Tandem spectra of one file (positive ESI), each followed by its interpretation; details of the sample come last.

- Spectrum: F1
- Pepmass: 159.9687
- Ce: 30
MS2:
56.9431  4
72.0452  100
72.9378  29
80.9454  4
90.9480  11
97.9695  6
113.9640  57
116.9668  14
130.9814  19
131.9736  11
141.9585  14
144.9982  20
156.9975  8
Reads as inorganic or metal-containing ion. A better scan would help confirm this. Estimated probability 0.78. tR 1237 s.

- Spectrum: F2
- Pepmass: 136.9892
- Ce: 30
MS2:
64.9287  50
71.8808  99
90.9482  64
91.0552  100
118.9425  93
Reads as inorganic or metal-containing ion. Estimated probability 0.80. tR 1237 s.

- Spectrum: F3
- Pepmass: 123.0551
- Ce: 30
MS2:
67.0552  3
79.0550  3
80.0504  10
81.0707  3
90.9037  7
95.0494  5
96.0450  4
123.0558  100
Tentatively Nicotinamide, NC(=O)c1cccnc1 (C6H6N2O, [M+H]+). tR 1237 s.

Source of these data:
Species: Homo sapiens
Instrument: Agilent 6545 QTOF
Sample metadata: extract: 80% methanol; strain: MDA-MB-231; genotype: control (empty vector); material: breast cancer cells; chromatography: Reversed phase; Agilent InfityLab Poroshell 120 SB-C18 (100 x 2.1mm, 2.7um)
Dataset: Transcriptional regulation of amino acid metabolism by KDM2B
